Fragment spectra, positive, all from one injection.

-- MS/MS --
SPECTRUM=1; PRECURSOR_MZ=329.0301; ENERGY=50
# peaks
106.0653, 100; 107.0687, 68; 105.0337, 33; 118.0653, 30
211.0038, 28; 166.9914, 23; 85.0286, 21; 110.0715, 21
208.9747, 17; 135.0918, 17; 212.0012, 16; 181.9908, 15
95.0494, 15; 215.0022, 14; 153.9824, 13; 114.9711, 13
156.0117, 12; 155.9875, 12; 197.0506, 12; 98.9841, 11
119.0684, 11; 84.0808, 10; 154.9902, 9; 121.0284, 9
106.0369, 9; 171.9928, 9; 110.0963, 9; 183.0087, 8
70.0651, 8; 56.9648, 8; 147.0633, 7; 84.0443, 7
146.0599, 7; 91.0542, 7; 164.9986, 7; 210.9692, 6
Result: Best ion formula, uncertain: C14H11ClN2NaO4+. Confidence 0.53.
Peak formulas, by exact mass: 70.0651 = C4H8N+; 84.0443 = C4H6NO+; 85.0286 = C4H5O2+; 91.0542 = C7H7+; 95.0494 = C6H7O+; 105.0337 = C7H5O+; 106.0653 = C7H8N+; 118.0653 = C8H8N+; 121.0284 = C7H5O2+; 146.0599 = C9H8NO+ (C5H3ClNNaO3 lost); 153.9824 = C7H3ClO2+•; 154.9902 = C7H4ClO2+ (C7H7N2NaO2 lost); 171.9928 = C8H4ClNNa+ (C6H7NO4 lost); 212.0012 = C11H6ClNaO+•

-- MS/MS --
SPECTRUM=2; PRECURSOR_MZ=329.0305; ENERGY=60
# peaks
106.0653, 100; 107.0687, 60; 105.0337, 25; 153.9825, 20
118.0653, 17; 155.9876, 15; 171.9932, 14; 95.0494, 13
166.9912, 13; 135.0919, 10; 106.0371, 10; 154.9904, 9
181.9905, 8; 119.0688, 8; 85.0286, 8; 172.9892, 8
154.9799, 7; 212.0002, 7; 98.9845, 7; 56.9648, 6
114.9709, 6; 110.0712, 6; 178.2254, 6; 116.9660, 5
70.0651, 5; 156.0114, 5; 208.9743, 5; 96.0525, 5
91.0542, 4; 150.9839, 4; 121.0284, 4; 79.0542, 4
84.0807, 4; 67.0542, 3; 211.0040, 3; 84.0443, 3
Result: Best ion formula, uncertain: C14H11ClN2NaO4+. Confidence 0.53.
Peak formulas, by exact mass: 70.0651 = C4H8N+; 85.0286 = C4H5O2+; 91.0542 = C7H7+; 95.0494 = C6H7O+; 105.0337 = C7H5O+; 106.0653 = C7H8N+; 118.0653 = C8H8N+; 121.0284 = C7H5O2+; 153.9825 = C7H3ClO2+•; 154.9904 = C7H4ClO2+ (C7H7N2NaO2 lost); 171.9932 = C8H4ClNNa+ (C6H7NO4 lost)

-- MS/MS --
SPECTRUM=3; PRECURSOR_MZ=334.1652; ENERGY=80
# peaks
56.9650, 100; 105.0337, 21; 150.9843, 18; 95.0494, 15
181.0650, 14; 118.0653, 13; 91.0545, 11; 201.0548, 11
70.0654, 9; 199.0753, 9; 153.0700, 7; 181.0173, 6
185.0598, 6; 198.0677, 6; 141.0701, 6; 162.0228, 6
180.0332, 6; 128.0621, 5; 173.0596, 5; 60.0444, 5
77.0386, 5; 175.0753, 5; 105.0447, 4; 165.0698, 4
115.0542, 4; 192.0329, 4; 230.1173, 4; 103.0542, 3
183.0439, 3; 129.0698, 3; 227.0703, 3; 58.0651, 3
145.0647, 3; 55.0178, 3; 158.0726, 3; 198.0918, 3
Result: Likely formula C18H23NO5 ([M+H]+, ion C18H24NO5+). Much of the strong signal is not assigned to this ion.

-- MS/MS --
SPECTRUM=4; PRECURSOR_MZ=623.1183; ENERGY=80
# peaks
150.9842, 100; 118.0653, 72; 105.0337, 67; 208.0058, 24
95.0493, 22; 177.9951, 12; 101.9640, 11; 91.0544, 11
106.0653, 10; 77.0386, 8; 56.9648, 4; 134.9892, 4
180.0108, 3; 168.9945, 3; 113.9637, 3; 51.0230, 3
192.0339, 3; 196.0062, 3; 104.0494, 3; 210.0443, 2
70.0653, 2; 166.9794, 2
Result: Low-mass fragments fit 118.0653 C8H8N+, 106.0653 C7H8N+, 95.0493 C6H7O+, 91.0544 C7H7+, 77.0386 C6H5+.

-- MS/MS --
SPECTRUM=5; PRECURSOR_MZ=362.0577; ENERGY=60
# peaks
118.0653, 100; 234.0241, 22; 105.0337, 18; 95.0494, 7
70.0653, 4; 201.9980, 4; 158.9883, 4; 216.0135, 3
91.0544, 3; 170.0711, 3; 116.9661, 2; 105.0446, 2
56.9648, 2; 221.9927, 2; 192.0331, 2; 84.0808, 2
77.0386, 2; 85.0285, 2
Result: Low-mass fragments fit 118.0653 C8H8N+, 95.0494 C6H7O+.

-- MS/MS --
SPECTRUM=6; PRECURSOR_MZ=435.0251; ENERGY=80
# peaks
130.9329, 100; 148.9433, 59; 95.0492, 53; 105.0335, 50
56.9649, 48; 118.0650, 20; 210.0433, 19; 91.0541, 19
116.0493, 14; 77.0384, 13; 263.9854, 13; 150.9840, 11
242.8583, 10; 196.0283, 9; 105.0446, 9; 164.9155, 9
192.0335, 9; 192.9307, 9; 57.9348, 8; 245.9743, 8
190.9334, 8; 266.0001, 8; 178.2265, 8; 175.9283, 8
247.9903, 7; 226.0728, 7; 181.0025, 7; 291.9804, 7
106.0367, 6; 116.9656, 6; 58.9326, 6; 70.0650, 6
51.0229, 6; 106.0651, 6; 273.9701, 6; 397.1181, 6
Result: Low-mass fragments fit 118.0650 C8H8N+, 116.0493 C8H6N+, 106.0651 C7H8N+, 105.0446 C6H5N2+, 95.0492 C6H7O+, 91.0541 C7H7+, 77.0384 C6H5+, 70.0650 C4H8N+, 51.0229 C4H3+. Possible markers: 91.0541 (benzyl or tropylium).

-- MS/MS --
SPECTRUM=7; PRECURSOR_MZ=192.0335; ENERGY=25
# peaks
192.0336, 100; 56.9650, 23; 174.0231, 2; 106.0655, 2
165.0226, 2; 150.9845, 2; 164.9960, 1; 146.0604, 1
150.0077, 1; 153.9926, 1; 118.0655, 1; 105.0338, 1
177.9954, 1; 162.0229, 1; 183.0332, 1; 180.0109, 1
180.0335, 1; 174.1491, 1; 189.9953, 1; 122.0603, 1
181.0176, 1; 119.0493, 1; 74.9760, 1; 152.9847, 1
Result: Probably not a sample metabolite as such: calcium adduct ion, CaC5H13N2OCl+. Confidence 0.53.

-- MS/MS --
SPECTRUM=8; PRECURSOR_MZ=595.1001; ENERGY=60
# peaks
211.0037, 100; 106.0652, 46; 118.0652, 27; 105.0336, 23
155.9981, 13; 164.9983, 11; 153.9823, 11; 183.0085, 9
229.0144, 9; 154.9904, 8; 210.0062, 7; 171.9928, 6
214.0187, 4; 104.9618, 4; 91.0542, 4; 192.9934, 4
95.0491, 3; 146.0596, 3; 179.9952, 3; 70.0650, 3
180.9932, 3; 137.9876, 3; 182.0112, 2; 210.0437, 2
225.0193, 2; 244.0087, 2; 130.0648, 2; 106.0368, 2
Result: Low-mass fragments fit 118.0652 C8H8N+, 106.0652 C7H8N+.

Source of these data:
Source given for the study: Homo sapiens
Study: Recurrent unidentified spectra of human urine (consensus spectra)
